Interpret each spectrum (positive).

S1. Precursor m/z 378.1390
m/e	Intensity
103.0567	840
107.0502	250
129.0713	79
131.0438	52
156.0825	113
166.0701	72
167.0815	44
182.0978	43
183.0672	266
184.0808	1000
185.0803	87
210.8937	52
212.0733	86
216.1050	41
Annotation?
Small ions: 156.0825 C11H10N+, 129.0713 C10H9+, 107.0502 C7H7O+. Observed at 198 s.

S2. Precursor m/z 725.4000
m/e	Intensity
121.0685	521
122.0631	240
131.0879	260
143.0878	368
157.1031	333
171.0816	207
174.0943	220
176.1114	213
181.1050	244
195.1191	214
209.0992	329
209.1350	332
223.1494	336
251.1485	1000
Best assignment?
Not annotated. Observed at 163 s.

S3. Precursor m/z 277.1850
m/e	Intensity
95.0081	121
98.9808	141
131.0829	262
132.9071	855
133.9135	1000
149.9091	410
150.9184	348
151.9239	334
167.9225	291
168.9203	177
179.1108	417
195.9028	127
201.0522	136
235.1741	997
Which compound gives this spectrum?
Precursor loses C2H2O to 235.1741. Observed at 169 s.

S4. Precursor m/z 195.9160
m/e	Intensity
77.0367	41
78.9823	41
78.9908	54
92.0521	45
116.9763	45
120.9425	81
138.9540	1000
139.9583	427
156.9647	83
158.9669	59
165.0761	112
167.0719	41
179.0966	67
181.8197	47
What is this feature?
Reads as inorganic or metal-containing ion. Observed at 224 s.

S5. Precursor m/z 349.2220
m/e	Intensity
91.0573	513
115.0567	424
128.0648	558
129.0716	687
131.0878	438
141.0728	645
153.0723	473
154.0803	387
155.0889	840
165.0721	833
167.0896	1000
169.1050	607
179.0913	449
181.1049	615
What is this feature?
Not annotated. Observed at 155 s.

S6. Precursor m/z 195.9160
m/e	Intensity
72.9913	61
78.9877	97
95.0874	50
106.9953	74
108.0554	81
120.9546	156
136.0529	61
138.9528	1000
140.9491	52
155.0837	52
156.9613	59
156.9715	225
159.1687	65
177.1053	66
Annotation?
Reads as inorganic or metal-containing ion. A better scan would help confirm this. Observed at 146 s.

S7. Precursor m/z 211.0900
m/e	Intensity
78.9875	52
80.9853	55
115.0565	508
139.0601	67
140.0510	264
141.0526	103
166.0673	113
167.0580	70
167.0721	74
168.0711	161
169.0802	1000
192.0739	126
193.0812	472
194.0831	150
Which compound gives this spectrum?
Precursor loses CH3NO to 166.0673. Observed at 151 s.

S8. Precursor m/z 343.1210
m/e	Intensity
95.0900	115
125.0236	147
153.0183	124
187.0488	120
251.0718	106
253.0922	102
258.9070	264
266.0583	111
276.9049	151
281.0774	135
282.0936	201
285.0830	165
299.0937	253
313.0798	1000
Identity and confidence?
Composition C19H19O6+; not identified further. Much of the strong signal is not assigned to this ion. Observed at 160 s.

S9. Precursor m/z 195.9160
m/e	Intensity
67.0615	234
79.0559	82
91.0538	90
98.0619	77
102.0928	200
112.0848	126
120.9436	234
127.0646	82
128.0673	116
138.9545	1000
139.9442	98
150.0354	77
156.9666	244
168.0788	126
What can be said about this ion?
Reads as inorganic or metal-containing ion. A better scan would help confirm this. Observed at 145 s.

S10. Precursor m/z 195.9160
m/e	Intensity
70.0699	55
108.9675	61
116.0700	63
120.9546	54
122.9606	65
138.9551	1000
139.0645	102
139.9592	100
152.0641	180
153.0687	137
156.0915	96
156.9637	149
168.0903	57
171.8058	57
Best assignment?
Reads as inorganic or metal-containing ion. A better scan would help confirm this. Observed at 153 s.

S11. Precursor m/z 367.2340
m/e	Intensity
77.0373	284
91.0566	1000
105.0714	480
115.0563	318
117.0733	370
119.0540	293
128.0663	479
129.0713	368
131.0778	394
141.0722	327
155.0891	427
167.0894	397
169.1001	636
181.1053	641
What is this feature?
Small ions: 129.0713 C10H9+. Observed at 139 s.

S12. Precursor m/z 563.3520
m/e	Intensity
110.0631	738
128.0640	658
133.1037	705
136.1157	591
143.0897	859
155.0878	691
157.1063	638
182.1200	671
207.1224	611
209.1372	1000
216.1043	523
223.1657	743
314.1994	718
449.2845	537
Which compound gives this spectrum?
No annotation. Observed at 172 s.

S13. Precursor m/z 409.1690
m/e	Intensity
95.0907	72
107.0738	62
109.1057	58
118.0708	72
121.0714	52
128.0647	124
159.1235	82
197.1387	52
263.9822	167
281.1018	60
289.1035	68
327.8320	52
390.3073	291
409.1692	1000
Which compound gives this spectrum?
Not annotated. Observed at 148 s.

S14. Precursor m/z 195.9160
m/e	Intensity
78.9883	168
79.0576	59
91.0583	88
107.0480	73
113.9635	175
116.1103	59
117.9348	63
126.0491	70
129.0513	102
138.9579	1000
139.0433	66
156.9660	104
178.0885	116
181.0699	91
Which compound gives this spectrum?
Reads as inorganic or metal-containing ion. A better scan would help confirm this. Observed at 172 s.

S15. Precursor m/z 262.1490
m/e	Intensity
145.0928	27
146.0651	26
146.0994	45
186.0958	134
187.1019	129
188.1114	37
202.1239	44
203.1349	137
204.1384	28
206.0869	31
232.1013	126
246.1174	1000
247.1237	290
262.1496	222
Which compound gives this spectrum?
Ranked ion formulas (unconfirmed): C12H24NO3S+ 0.56. If right, neutral C12H23NO3S, [M+H]+. If C12H24NO3S+: fragments: 246.1174 C11H20NO3S+, 232.1013 C10H18NO3S+, 186.0958 C9H16NOS+. Observed at 164 s.

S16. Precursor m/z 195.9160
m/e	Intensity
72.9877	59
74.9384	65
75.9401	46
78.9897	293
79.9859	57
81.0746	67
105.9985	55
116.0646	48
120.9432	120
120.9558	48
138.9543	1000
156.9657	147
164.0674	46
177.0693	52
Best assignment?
Reads as inorganic or metal-containing ion. Observed at 223 s.

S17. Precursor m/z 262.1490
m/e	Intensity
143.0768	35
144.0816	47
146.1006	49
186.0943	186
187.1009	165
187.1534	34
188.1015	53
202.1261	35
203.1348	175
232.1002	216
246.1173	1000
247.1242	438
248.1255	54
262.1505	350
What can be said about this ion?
Ranked ion formulas (unconfirmed): C12H24NO3S+ 0.52. If right, neutral C12H23NO3S, [M+H]+. If C12H24NO3S+: main product ions: 246.1173 C11H20NO3S+, 146.1006 C7H16NS+, 144.0816 C10H10N+. Observed at 168 s.

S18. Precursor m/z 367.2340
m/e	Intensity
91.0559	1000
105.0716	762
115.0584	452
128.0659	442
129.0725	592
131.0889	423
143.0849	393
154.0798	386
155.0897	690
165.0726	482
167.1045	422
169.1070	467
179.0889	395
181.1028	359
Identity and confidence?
Not annotated. Observed at 159 s.

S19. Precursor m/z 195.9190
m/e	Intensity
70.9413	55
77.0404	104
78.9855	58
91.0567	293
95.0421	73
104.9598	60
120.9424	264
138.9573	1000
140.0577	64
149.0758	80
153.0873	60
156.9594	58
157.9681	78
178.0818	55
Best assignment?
Reads as inorganic or metal-containing ion. A better scan would help confirm this. Observed at 142 s.

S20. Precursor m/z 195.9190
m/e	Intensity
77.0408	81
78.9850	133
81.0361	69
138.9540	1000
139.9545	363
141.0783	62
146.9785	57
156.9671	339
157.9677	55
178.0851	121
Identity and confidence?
Reads as inorganic or metal-containing ion. Observed at 230 s.

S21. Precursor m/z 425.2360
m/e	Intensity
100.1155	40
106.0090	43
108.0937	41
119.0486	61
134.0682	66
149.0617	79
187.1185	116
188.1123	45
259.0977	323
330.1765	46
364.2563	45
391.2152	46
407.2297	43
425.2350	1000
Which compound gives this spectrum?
Best ion formula, uncertain: C26H33O5+. Observed at 139 s.

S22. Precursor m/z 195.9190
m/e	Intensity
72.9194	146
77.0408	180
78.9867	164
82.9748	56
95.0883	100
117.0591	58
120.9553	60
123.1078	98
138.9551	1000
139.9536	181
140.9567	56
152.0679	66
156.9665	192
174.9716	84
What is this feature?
Reads as inorganic or metal-containing ion. Observed at 143 s.

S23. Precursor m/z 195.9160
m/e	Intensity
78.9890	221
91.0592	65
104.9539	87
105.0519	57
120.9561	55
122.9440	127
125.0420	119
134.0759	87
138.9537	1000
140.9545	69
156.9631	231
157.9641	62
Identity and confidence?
Reads as inorganic or metal-containing ion. Observed at 216 s.

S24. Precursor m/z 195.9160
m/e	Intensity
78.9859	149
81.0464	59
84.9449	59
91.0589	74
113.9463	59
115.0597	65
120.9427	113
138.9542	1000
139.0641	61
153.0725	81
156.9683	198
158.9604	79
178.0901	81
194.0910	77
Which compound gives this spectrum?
Reads as inorganic or metal-containing ion. A better scan would help confirm this. Observed at 171 s.

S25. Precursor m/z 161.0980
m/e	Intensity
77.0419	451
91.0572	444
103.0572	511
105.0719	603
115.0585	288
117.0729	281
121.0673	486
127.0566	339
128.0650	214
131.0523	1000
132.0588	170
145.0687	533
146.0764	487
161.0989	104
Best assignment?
Composition C11H13O+; not identified further. A better scan would help confirm this. Much of the strong signal is not assigned to this ion. Observed at 166 s.

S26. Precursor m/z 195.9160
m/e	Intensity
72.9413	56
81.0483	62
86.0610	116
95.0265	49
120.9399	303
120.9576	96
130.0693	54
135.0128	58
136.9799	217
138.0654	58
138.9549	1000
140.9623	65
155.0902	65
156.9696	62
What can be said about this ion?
Reads as inorganic or metal-containing ion. Observed at 218 s.

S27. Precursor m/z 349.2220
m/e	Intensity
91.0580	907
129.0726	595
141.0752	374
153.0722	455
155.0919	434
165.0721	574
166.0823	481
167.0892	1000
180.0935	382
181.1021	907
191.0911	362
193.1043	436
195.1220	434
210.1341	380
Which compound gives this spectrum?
No confident match or formula. Observed at 158 s.

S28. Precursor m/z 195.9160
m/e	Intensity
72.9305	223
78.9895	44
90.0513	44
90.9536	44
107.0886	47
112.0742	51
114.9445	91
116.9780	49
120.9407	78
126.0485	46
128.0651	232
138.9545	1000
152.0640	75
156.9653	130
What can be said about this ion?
Reads as inorganic or metal-containing ion. A better scan would help confirm this. Observed at 147 s.

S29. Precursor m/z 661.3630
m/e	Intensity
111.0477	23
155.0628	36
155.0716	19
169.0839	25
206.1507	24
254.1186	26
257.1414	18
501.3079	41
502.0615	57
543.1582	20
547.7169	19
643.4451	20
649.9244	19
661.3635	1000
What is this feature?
Small ions: 155.0716 C8H11O3+. Observed at 199 s.

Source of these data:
Organism: Bacillus velezensis and Gaeumannomyces graminis
Mass spectrometer: Xevo G2 Q-Tof
Preparation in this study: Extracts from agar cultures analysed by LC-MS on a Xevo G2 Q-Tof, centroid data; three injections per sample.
Sample: setting: co-culture zone, B. velezensis side; treatment: co-culture with G. graminis
Dataset: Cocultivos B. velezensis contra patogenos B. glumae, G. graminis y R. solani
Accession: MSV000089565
